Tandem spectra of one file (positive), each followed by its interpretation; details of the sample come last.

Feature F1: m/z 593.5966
1. 124.0855:2
2. 137.0665:2
3. 143.0938:2
4. 160.1264:2
5. 165.0835:2
6. 197.1212:2
7. 227.2028:2
8. 243.0660:2
9. 279.2129:2
10. 284.9989:2
11. 307.1743:2
12. 309.3264:13 "C20H41N2+"
13. 310.3111:100 "C20H40NO+"
14. 311.3127:24
15. 327.3309:24
16. 328.3376:4
17. 413.2691:2
18. 591.3740:2
Annotation?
Likely formula C38H76N2O2 ([M+H]+, ion C38H77N2O2+). A better scan would help confirm this. RT = 573 s.
Chance of each structure for C38H76N2O2 [M+H]+: CCCCCCCCCCCCCCCCCC(=O)NCCNC(=O)CCCCCCCCCCCCCCCCC, p=0.39; CC(C)CCCCCCCCCCCCCCC(=O)NCCNC(=O)CCCCCCCCCCCCCCC(C)C, p=0.04; other, p=0.57

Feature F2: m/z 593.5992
1. 113.0618:1
2. 179.0701:1
3. 190.9051:2
4. 269.0704:1
5. 282.2816:2
6. 296.9625:1
7. 309.3272:18 "C20H41N2+"
8. 310.3096:100 "C20H40NO+"
9. 311.3127:22
10. 312.3162:2
11. 324.2176:1
12. 327.3372:20 "C20H43N2O+"
13. 328.3431:4
14. 338.3399:4
15. 591.4180:1
16. 593.5910:2
Which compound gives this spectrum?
[M+H]+ of C38H76N2O2; probably CCCCCCCCCCCCCCCCCC(=O)NCCNC(=O)CCCCCCCCCCCCCCCCC or a near isomer. Class: Fatty Acyls. RT = 576 s.
Chance of each structure for C38H76N2O2 [M+H]+: CCCCCCCCCCCCCCCCCC(=O)NCCNC(=O)CCCCCCCCCCCCCCCCC, p=0.75; other, p=0.25

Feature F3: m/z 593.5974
1. 197.0772:1
2. 309.3235:17
3. 310.2515:2
4. 310.3105:100 "C20H40NO+"
5. 311.3127:23
6. 312.3096:1
7. 327.2892:1
8. 327.3348:15
9. 328.3358:3
10. 338.3393:2
11. 593.6005:2 "precursor"
What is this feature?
Likely formula C38H76N2O2 ([M+H]+, ion C38H77N2O2+). A better scan would help confirm this. RT = 578 s.
Chance of each structure for C38H76N2O2 [M+H]+: CCCCCCCCCCCCCCCCCC(=O)NCCNC(=O)CCCCCCCCCCCCCCCCC, p=0.34; CC(C)CCCCCCCCCCCCCCC(=O)NCCNC(=O)CCCCCCCCCCCCCCC(C)C, p=0.03; other, p=0.63

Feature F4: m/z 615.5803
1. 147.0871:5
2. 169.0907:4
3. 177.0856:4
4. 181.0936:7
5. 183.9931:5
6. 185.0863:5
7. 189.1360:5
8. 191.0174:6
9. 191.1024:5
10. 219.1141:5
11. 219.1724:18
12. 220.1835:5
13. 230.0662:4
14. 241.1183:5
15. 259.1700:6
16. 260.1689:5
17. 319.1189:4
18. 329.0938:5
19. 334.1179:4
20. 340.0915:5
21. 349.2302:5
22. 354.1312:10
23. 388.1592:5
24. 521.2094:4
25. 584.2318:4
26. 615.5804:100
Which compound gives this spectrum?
The ion is C38H76N2NaO2+. Another ion of the same compound would help confirm this. RT = 583 s

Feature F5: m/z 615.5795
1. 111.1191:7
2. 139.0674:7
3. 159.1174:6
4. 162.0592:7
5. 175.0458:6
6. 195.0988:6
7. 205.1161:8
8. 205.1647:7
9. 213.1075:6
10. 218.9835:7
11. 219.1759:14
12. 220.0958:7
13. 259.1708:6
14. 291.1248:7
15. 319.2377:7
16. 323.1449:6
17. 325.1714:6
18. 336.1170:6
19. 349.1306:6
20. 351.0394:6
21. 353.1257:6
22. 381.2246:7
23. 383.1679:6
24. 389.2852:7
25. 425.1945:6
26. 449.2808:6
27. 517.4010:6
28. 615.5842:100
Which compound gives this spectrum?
The ion is C38H76N2NaO2+. Another ion of the same compound would help confirm this. RT = 586 s

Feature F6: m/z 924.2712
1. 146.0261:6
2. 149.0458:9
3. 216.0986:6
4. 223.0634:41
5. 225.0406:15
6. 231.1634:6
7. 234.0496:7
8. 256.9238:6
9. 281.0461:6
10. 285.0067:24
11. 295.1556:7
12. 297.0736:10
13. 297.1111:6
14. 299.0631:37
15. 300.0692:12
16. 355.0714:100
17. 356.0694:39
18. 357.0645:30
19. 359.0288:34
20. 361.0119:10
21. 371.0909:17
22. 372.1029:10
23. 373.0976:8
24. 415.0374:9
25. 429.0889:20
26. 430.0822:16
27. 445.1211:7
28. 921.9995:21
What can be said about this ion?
Reads as siloxane background ion. A better scan would help confirm this. RT = 594 s

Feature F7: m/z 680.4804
1. 147.1237:2
2. 363.1678:2
3. 383.1424:6 "C22H24O4P+"
4. 384.1434:2
5. 439.2009:31 "C26H32O4P+"
6. 440.2057:9
7. 495.2661:100 "C30H40O4P+ loss of C12H27N"
8. 496.1284:1
9. 496.2674:37
10. 497.2802:6 "C30H42O4P+ loss of C12H25N"
11. 498.2624:1
12. 551.2212:2
13. 551.3295:88 "C34H48O4P+ loss of C8H19N"
14. 552.2148:1
15. 552.3357:29
16. 553.3337:8
17. 607.1978:1
18. 607.3890:63 "C38H56O4P+ loss of C4H11N"
19. 608.2686:1
20. 608.3934:24
21. 609.3958:6
22. 610.3929:1
23. 663.3708:3
24. 663.4542:27 "C42H64O4P+ loss of NH3"
25. 664.4498:13 "C41H63NO4P+ loss of CH4"
26. 665.4457:2
27. 665.4788:4
28. 677.4298:1
Best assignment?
Ion formula probably C42H67NO4P+. Class: Organic phosphoric acids and derivatives. RT = 616 s

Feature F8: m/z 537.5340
1. 281.2939:15 "C18H37N2+"
2. 282.2779:100 "C18H36NO+"
3. 283.2404:1
4. 283.2823:21
5. 284.2859:2
6. 299.3044:17 "C18H39N2O+"
7. 300.3040:4
8. 310.3148:1
9. 426.8069:2
What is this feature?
Tentatively N-[2-(hexadecanoylamino)ethyl]hexadecanamide, CCCCCCCCCCCCCCCC(=O)NCCNC(=O)CCCCCCCCCCCCCCC or a related isomer (C34H68N2O2, [M+H]+). Class: Fatty Acyls. RT = 625 s.
Chance of each structure for C34H68N2O2 [M+H]+: N-[2-(hexadecanoylamino)ethyl]hexadecanamide, CCCCCCCCCCCCCCCC(=O)NCCNC(=O)CCCCCCCCCCCCCCC, p=0.68; other, p=0.32

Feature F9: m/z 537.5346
1. 254.2456:1
2. 281.2943:13 "C18H37N2+"
3. 282.2788:100 "C18H36NO+"
4. 283.2815:21
5. 284.2857:2
6. 299.3055:10 "C18H39N2O+"
7. 300.3115:2
Identity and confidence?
Tentatively N-[2-(hexadecanoylamino)ethyl]hexadecanamide, CCCCCCCCCCCCCCCC(=O)NCCNC(=O)CCCCCCCCCCCCCCC or a related isomer (C34H68N2O2, [M+H]+). Class: Fatty Acyls. RT = 628 s.
Chance of each structure for C34H68N2O2 [M+H]+: N-[2-(hexadecanoylamino)ethyl]hexadecanamide, CCCCCCCCCCCCCCCC(=O)NCCNC(=O)CCCCCCCCCCCCCCC, p=0.68; other, p=0.32

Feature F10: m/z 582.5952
1. 133.0998:1
2. 147.0061:1
3. 169.0432:2
4. 191.0332:2
5. 193.0805:2
6. 237.1092:2
7. 254.2441:1
8. 281.2958:22 "C18H37N2+"
9. 282.2781:100 "C18H36NO+"
10. 283.2362:1
11. 283.2839:20
12. 284.2802:4
13. 296.1524:1
14. 299.2552:1
15. 299.3062:36 "C18H39N2O+"
16. 300.3103:8
17. 310.3098:2
18. 323.1326:1
19. 339.1758:1
20. 345.1343:1
21. 378.9191:1
22. 414.1598:2
23. 415.1700:2
24. 513.2308:1
25. 520.5308:1
26. 537.5409:4 "C34H69N2O2+ loss of C2H7N"
27. 538.5388:5
28. 558.0255:2
Best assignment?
Tentatively N-[2-(hexadecanoylamino)ethyl]octadecanamide, CCCCCCCCCCCCCCCCCC(=O)NCCNC(=O)CCCCCCCCCCCCCCC or a related isomer (C36H72N2O2, [M+NH4]+). RT = 628 s.
Chance of each structure for C36H72N2O2 [M+NH4]+: N-[2-(hexadecanoylamino)ethyl]octadecanamide, CCCCCCCCCCCCCCCCCC(=O)NCCNC(=O)CCCCCCCCCCCCCCC, p=0.70; other, p=0.30

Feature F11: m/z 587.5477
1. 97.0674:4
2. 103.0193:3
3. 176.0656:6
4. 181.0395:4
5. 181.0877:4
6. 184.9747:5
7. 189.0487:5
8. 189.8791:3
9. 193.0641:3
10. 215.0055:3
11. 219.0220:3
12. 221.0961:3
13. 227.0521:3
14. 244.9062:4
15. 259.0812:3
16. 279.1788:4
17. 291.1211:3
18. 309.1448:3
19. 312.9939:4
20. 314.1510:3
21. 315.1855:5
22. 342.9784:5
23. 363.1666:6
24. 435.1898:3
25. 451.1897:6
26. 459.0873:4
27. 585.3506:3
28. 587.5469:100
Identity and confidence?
Ion formula probably C36H72N2NaO2+. Another ion of the same compound would help confirm this. RT = 682 s

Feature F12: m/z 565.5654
1. 135.9757:3
2. 158.9647:4
3. 167.0706:2
4. 184.9809:2
5. 209.0788:6
6. 226.9517:4
7. 239.0877:4
8. 263.1592:2
9. 281.2544:3
10. 281.2939:14 "C18H37N2+"
11. 282.2784:70 "C18H36NO+"
12. 283.2796:24
13. 287.1359:2
14. 294.9458:2
15. 299.3039:19 "C18H39N2O+"
16. 300.3086:6
17. 302.2980:2
18. 309.1273:4
19. 309.3241:17
20. 310.3091:100 "C20H40NO+"
21. 311.3124:21
22. 324.9811:2
23. 327.3352:11 "C20H43N2O+"
24. 328.3267:2
25. 340.3348:2
26. 350.2345:2
27. 563.1884:2
28. 565.5574:5
Best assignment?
[M+H]+ of C36H72N2O2; probably N-[2-(hexadecanoylamino)ethyl]octadecanamide, CCCCCCCCCCCCCCCCCC(=O)NCCNC(=O)CCCCCCCCCCCCCCC or a near isomer. RT = 690 s.
Chance of each structure for C36H72N2O2 [M+H]+: N-[2-(hexadecanoylamino)ethyl]octadecanamide, CCCCCCCCCCCCCCCCCC(=O)NCCNC(=O)CCCCCCCCCCCCCCC, p=0.72; other, p=0.28

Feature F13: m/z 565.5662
1. 95.0862:4 "C7H11+"
2. 158.9685:3
3. 184.9774:2
4. 197.0789:2
5. 198.0157:2
6. 209.0940:3
7. 226.9529:7
8. 231.0625:2
9. 237.1281:2
10. 281.2970:13 "C18H37N2+"
11. 282.2790:96 "C18H36NO+"
12. 283.2804:16
13. 284.2901:4
14. 295.0440:2
15. 299.3004:14
16. 300.3083:3
17. 309.3241:15
18. 310.2606:3
19. 310.3088:100 "C20H40NO+"
20. 311.3177:18
21. 312.3103:3
22. 327.3366:20 "C20H43N2O+"
23. 328.3442:6
24. 330.8265:2
25. 415.1352:2
26. 505.3805:3
27. 506.3592:2
28. 563.3763:2
Identity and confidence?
[M+H]+ of C36H72N2O2; probably N-[2-(hexadecanoylamino)ethyl]octadecanamide, CCCCCCCCCCCCCCCCCC(=O)NCCNC(=O)CCCCCCCCCCCCCCC or a near isomer. RT = 691 s.
Chance of each structure for C36H72N2O2 [M+H]+: N-[2-(hexadecanoylamino)ethyl]octadecanamide, CCCCCCCCCCCCCCCCCC(=O)NCCNC(=O)CCCCCCCCCCCCCCC, p=0.72; other, p=0.28

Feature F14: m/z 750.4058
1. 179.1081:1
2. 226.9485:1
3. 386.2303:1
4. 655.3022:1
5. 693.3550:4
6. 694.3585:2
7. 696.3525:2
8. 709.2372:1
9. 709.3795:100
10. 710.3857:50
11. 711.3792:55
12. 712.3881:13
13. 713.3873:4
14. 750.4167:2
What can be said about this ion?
Tentative formulas, best first: C39H60NO13+ (score 0.18, explains 87%). RT = 693 s

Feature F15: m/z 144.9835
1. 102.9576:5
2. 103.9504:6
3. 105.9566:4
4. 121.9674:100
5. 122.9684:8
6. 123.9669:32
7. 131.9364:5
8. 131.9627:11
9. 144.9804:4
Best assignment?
Ion formula probably C5H2N2NaS+. The call may need more than this one scan. Much of the strong signal is not assigned to this ion. RT = 719 s

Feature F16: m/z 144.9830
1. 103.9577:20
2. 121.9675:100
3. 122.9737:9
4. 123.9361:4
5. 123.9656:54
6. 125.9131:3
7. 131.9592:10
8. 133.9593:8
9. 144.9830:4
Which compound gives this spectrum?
Ion formula probably C5H2N2NaS+. The call may need more than this one scan. Much of the strong signal is not assigned to this ion. RT = 730 s

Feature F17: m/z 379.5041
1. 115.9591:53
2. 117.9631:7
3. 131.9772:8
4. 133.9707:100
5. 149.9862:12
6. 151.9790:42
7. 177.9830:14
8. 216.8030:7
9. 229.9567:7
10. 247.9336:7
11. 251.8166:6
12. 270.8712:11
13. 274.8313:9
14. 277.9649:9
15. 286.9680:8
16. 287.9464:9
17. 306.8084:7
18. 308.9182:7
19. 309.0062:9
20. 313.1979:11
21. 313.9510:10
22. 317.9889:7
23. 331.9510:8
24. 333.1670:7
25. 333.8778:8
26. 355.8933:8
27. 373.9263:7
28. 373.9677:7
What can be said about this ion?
Reads as inorganic or metal-containing ion. A better scan would help confirm this. RT = 759 s

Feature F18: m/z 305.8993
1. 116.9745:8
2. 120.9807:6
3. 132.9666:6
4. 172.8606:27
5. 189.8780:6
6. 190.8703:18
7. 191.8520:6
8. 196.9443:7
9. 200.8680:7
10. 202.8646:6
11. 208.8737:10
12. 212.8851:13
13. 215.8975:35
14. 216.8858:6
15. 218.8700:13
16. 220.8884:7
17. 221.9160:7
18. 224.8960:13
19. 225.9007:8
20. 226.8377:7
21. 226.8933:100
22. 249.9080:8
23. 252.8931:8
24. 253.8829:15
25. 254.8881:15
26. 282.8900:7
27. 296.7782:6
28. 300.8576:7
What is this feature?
Reads as inorganic or metal-containing ion. A better scan would help confirm this. RT = 760 s

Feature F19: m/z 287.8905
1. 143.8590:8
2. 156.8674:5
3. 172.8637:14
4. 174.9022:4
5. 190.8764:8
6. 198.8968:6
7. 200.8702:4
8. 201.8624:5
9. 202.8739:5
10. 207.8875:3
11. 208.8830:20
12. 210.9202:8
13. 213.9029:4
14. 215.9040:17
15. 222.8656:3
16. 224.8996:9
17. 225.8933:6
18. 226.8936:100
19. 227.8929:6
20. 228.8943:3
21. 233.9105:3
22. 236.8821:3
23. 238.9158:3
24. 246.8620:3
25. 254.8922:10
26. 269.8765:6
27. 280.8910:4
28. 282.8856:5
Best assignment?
Reads as inorganic or metal-containing ion. RT = 762 s

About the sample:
Source: Bacillus subtilis
MS platform: maXis
Genotype: morphotype ML
Strain: EA-CB0015
Dataset: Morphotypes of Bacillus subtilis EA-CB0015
